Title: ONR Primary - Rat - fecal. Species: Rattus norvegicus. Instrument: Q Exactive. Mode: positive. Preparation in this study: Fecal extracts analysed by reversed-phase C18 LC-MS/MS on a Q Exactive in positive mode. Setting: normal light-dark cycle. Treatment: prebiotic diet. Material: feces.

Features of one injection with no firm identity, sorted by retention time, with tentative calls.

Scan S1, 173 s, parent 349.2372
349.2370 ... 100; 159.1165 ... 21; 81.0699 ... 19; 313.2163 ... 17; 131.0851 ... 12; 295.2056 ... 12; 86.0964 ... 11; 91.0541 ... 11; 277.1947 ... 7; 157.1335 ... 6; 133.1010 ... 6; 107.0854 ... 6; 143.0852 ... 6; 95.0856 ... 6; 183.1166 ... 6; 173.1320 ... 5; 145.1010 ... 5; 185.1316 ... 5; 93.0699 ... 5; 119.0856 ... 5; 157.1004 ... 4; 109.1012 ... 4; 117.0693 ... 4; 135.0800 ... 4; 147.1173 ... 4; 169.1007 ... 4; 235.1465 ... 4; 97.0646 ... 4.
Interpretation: Neutral losses: 2 H2O to 313.2163, 3 H2O to 295.2056. By mass alone: 173.1320 C13H17+, 159.1165 C12H15+, 157.1335 C8H17N2O+, 157.1004 C12H13+, 147.1173 C11H15+, 145.1010 C11H13+, 143.0852 C11H11+, 135.0800 C9H11O+, 133.1010 C10H13+, 131.0851 C10H11+, 119.0856 C9H11+, 117.0693 C9H9+, 109.1012 C8H13+, 107.0854 C8H11+, 97.0646 C6H9O+, 95.0856 C7H11+, 93.0699 C7H9+, 91.0541 C7H7+, 86.0964 C5H12N+, 81.0699 C6H9+. Possible markers: 91.0541 (benzyl or tropylium), 86.0964 (leucine or isoleucine immonium).

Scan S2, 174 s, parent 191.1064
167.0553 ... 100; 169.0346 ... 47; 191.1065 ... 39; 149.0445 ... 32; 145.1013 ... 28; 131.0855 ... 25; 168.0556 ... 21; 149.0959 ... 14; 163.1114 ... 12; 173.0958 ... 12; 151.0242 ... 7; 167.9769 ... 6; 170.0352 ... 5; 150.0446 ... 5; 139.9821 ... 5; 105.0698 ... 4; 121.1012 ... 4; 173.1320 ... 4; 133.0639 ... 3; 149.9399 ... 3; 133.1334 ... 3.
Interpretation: Ion formula C12H15O2+; adduct and structure open. A better scan would help confirm this. Much of the strong signal is not assigned to this ion.

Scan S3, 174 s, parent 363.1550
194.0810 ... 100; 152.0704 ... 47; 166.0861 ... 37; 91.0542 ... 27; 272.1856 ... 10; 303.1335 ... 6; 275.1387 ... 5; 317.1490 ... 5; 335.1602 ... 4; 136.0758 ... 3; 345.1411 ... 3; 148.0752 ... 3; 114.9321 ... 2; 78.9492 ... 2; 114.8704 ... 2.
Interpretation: Tentative composition C18H23N2O6+.
Peak formulas, by exact mass: 91.0542: C7H7+ | 152.0704: C8H10NO2+ | 166.0861: C9H12NO2+ | 194.0810: C10H12NO3+ | 275.1387: C15H19N2O3+ | 303.1335: C16H19N2O4+ | 317.1490: C17H21N2O4+ | 335.1602: C17H23N2O5+

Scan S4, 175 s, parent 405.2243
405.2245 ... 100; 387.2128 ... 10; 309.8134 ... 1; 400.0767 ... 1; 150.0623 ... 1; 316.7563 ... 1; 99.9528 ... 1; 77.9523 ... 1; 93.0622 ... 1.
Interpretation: C21H34NaO6+; most likely C21H34O6 as [M+Na]+. No structure assigned.
Peak formulas, by exact mass: 387.2128: C21H32NaO5+ | 405.2245: C21H34NaO6+ precursor
Chance of each structure for C21H34O6 [M+Na]+: 0.27 Stemphyloxin I, CCC(CO)C1C(C)(O)C(=O)C2CC(C)(O)CC(C)C2C1(C)C(=O)C=CO | 0.05 Bicycloalternarene B, CC(=CCCC(C)(O)C1CC2=C(CCC(O)C2=O)O1)CCC(O)C(C)(C)O | 0.04 Bicycloalternarene A, CC(C)=CCCC(C)(O)C(O)CCC(C)(O)C1CC2=C(CCC(O)C2=O)O1 | 0.64 not listed

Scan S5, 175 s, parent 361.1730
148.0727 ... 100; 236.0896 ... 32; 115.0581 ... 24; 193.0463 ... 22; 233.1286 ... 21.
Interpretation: Candidate ion formulas, none certain: C17H26N2NaO5+, score 0.11.

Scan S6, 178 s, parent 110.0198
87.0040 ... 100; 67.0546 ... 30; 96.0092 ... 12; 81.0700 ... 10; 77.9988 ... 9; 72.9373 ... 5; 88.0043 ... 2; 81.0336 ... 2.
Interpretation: Probably not a sample metabolite as such: magnesium adduct ion, MgC2H4N3O+. A better scan would help confirm this.

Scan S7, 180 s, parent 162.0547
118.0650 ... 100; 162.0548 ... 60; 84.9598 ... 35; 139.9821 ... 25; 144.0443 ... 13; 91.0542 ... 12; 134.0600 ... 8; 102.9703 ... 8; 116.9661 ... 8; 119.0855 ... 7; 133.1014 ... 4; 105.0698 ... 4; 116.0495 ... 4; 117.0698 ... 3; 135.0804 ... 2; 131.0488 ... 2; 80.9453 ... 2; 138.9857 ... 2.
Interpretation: [M+H]+ of C9H7NO2; a weak lead is Indole-3-carboxylic acid, O=C(O)c1c[nH]c2ccccc12 or something close to it.
Peak formulas, by exact mass: 91.0542: C7H7+ | 118.0650: C8H8N+ | 134.0600: C8H8NO+ | 144.0443: C9H6NO+ | 162.0548: C9H8NO2+ precursor

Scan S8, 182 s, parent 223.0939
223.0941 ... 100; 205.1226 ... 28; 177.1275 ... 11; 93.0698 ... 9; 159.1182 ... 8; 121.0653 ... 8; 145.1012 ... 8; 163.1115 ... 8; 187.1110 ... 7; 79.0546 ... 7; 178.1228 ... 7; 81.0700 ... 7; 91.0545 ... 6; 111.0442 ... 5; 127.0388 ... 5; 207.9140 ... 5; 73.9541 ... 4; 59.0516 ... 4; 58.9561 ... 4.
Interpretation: Tentative composition C10H16NaO4+. A better scan would help confirm this.

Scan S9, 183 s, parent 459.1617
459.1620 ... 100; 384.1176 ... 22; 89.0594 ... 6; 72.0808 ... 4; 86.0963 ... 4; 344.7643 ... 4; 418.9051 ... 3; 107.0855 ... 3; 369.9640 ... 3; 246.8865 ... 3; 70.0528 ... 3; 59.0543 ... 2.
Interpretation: By mass alone: 107.0855 C8H11+, 89.0594 C4H9O2+, 86.0963 C5H12N+, 72.0808 C4H10N+. Possible markers: 89.0594 (polyethylene glycol unit), 86.0963 (leucine or isoleucine immonium).

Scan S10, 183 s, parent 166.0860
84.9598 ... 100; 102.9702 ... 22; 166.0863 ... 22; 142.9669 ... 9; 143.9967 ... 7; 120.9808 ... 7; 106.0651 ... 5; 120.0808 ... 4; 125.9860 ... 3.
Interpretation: Ion formula C9H12NO2+; adduct and structure open. Much of the strong signal is not assigned to this ion.

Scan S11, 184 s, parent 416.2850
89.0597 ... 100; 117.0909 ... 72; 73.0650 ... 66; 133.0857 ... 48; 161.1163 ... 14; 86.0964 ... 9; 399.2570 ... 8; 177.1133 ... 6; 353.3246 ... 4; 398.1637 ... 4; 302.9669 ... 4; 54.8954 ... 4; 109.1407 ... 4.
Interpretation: [M+NH4]+ of C18H38O9, probably 3,6,9,12,15,18,21,24-octaoxahexacosan-1-ol, CCOCCOCCOCCOCCOCCOCCOCCOCCO.
Peak formulas, by exact mass: 73.0650: C4H9O+ from *CCOCC | 89.0597: C4H9O2+ | 117.0909: C6H13O2+ from *CCOCCOCC | 133.0857: C6H13O3+ | 161.1163: C8H17O3+ from *CCOCCOCCOCC
Chance of each structure for C18H38O9 [M+NH4]+: 0.73 3,6,9,12,15,18,21,24-octaoxahexacosan-1-ol, CCOCCOCCOCCOCCOCCOCCOCCOCCO | 0.27 not listed

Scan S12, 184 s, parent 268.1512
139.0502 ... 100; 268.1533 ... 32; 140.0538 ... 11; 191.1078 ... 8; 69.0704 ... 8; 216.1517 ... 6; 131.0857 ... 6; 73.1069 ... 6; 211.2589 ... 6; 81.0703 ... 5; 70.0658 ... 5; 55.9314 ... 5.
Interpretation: Ion formula C12H23NNaO4+; adduct and structure open. This ion alone may not settle the call. Much of the strong signal is not assigned to this ion.

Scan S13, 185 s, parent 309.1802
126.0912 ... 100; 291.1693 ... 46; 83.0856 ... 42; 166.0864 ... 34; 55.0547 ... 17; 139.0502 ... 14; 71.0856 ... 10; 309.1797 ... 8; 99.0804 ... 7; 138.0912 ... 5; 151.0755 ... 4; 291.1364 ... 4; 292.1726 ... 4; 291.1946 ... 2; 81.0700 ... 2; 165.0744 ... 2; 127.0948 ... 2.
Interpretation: C16H25N2O4+; most likely C16H24N2O4 as [M+H]+. No structure assigned. A better scan would help confirm this.
Peak formulas, by exact mass: 55.0547: C4H7+ | 71.0856: C5H11+ | 83.0856: C6H11+ | 99.0804: C6H11O+ | 126.0912: C7H12NO+ | 138.0912: C8H12NO+ | 139.0502: C6H7N2O2+ | 151.0755: C9H11O2+ | 166.0864: C9H12NO2+ | 291.1693: C16H23N2O3+ | 309.1797: C16H25N2O4+ precursor
Chance of each structure for C16H24N2O4 [M+H]+: 0.17 COC(=O)C(CC(C)C)NC(=O)C(N)Cc1ccc(O)cc1 (in silico) | 0.83 not listed

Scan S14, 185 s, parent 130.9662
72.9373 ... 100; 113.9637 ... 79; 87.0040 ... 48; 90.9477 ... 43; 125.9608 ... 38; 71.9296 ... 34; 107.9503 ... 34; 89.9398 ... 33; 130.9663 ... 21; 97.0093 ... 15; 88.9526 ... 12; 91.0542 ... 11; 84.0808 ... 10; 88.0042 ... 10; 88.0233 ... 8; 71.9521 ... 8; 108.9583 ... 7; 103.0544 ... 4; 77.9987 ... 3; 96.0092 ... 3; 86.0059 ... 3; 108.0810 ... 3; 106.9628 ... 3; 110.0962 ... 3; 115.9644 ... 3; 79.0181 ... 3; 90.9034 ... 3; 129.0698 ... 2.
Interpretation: Probably not a sample metabolite as such: iron adduct ion, FeC2H5NO2+.

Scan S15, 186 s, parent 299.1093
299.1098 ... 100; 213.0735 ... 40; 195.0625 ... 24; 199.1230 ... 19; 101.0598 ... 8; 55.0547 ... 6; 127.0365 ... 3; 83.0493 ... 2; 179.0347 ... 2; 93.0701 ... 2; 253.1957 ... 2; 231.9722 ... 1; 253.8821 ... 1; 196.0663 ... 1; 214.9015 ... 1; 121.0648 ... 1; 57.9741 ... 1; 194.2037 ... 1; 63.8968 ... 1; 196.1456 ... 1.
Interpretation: Tentatively 3R-[3R-(3R-Hydroxybutyryloxy)-butyryloxy)buteric acid, CC(O)CC(=O)OC(C)CC(=O)OC(C)CC(=O)O (C12H20O7, [M+Na]+).
Peak formulas, by exact mass: 55.0547: C4H7+ | 83.0493: C5H7O+ | 93.0701: C7H9+ | 101.0598: C5H9O2+ | 127.0365: C4H8NaO3+ | 179.0347: C9H7O4+ | 195.0625: C8H12NaO4+ | 213.0735: C8H14NaO5+ | 299.1098: C12H20NaO7+ precursor
Chance of each structure for C12H20O7 [M+Na]+: 0.66 3R-[3R-(3R-Hydroxybutyryloxy)-butyryloxy)buteric acid, CC(O)CC(=O)OC(C)CC(=O)OC(C)CC(=O)O | 0.34 not listed

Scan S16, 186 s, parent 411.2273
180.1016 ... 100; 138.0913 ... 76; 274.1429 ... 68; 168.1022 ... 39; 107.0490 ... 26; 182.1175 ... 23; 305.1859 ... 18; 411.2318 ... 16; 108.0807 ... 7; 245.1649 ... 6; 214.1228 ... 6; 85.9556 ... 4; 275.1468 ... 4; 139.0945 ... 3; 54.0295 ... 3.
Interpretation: C24H31N2O4+; most likely C24H30N2O4 as [M+H]+. No structure assigned.
Peak formulas, by exact mass: 107.0490: C7H7O+ | 108.0807: C7H10N+ | 138.0913: C8H12NO+ | 168.1022: C9H14NO2+ | 180.1016: C10H14NO2+ | 182.1175: C10H16NO2+ | 214.1228: C14H16NO+ | 245.1649: C15H21N2O+ | 274.1429: C16H20NO3+ | 305.1859: C17H25N2O3+ | 411.2318: C24H31N2O4+ precursor

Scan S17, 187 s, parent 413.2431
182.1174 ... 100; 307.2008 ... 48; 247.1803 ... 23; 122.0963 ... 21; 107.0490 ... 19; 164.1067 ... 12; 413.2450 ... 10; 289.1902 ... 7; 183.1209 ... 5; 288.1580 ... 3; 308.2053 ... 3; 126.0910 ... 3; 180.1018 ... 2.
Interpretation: Tentative composition C24H33N2O4+.
Peak formulas, by exact mass: 107.0490: C7H7O+ | 122.0963: C8H12N+ | 164.1067: C10H14NO+ | 182.1174: C10H16NO2+ | 247.1803: C15H23N2O+ | 289.1902: C17H25N2O2+ | 307.2008: C17H27N2O3+ | 413.2450: C24H33N2O4+ precursor

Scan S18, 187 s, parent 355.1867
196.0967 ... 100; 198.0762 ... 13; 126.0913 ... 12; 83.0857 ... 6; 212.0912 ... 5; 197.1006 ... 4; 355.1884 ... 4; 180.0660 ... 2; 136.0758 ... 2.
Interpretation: Candidate ion formulas, none certain: C17H27N2O6+, score 0.17. By mass alone: 126.0913 C7H12NO+, 83.0857 C6H11+.

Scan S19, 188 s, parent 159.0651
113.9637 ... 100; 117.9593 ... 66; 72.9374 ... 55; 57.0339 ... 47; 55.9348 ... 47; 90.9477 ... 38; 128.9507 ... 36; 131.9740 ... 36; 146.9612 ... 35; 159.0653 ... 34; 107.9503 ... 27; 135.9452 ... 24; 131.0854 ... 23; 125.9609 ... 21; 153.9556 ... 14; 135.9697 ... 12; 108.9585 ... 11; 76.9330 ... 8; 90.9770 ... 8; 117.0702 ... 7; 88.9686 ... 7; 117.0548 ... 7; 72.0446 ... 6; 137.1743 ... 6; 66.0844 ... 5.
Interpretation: Tentative composition C7H11O4+. A better scan would help confirm this. Much of the strong signal is not assigned to this ion.
